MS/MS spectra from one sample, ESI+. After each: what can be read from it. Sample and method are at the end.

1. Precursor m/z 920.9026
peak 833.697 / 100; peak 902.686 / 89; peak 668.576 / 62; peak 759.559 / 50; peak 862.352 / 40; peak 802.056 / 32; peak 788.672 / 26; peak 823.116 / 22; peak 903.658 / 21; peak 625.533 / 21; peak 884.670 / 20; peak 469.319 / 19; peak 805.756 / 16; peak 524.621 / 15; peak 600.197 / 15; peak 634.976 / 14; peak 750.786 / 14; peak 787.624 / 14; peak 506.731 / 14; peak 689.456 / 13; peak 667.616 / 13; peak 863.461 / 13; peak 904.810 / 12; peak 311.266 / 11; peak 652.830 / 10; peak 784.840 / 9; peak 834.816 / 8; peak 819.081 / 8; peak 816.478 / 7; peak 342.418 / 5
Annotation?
Ion formula probably C59H118NO5+. RT = 32.2 min

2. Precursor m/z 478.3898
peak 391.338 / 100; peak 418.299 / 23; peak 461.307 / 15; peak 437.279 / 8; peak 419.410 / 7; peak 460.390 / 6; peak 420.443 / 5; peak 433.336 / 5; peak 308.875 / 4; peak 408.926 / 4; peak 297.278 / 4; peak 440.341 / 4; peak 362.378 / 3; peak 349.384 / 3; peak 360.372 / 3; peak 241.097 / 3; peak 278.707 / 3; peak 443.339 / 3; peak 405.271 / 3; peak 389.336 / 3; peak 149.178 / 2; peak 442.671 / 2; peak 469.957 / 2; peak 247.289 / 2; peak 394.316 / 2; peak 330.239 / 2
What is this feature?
Ion formula probably C29H52NO4+. RT = 32.3 min

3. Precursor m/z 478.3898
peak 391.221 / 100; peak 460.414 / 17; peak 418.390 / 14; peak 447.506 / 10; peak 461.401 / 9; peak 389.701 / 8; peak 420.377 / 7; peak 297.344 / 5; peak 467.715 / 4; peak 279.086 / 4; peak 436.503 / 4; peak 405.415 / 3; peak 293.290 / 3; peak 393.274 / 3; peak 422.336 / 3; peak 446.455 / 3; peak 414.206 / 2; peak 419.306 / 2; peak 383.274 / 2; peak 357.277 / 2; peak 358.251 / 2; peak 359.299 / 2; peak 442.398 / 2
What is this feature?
Ion formula probably C29H52NO4+. Some main peaks are unassigned, so the spectrum may be mixed. RT = 32.5 min

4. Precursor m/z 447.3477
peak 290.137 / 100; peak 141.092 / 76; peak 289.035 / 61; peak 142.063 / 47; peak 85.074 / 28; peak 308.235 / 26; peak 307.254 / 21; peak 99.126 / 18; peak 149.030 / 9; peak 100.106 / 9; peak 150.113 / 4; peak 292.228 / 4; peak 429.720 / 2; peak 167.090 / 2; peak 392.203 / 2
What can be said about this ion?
Ion formula probably C28H47O4+. Some main peaks are unassigned, so the spectrum may be mixed. RT = 32.6 min

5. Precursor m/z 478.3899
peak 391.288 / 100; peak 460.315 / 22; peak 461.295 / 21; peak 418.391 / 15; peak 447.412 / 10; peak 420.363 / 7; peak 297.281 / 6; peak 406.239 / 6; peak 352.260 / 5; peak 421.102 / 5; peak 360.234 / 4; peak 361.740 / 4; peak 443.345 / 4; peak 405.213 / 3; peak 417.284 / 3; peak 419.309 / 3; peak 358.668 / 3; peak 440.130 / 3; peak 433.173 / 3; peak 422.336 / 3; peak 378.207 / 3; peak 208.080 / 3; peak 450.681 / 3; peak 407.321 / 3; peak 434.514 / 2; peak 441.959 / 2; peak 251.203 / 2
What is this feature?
Ion formula probably C29H52NO4+. A better scan would help confirm this. RT = 32.7 min

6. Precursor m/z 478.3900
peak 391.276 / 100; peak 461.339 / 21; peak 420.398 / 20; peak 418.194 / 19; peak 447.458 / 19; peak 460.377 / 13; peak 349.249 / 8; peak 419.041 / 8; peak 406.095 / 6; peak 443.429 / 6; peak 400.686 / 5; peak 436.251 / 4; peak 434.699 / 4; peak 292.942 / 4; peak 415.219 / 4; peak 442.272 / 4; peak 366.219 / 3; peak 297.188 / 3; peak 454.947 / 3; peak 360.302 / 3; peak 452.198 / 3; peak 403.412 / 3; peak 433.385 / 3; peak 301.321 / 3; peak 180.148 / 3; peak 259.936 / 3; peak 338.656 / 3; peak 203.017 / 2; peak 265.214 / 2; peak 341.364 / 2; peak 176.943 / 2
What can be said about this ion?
Ion formula probably C29H52NO4+. Some main peaks are unassigned, so the spectrum may be mixed. RT = 33.0 min

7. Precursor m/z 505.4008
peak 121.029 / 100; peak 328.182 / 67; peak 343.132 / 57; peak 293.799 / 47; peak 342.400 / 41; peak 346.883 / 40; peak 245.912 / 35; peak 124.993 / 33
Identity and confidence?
Ion formula probably C30H53N2O4+. RT = 33.0 min

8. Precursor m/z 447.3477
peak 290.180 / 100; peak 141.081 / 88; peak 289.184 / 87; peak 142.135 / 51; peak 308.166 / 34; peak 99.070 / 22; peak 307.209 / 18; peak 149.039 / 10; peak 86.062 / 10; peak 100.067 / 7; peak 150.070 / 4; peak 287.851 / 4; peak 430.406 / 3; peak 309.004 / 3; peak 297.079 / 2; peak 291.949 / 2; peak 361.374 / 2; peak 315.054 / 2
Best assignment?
Ion formula probably C28H47O4+. Some main peaks are unassigned, so the spectrum may be mixed. RT = 33.1 min

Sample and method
Organism: Homo sapiens
MS platform: LTQ Orbitrap Velos
Study design: Lipidomics of human cell lines to see how Zika virus infection changes host lipids, especially sphingolipids. Huh7 cells were mock or Zika infected for 24 and 48 h, HEK293T cells expressed ZIKV NS4B versus empty vector, and Huh7 cells were treated with sphingolipid synthesis inhibitors versus vehicle.
Sample: strain: HEK293T cell line; material: cultured cells (lipid extract); genotype: empty vector control; method: positive ion mode lipidomics, LC-MS/MS
Data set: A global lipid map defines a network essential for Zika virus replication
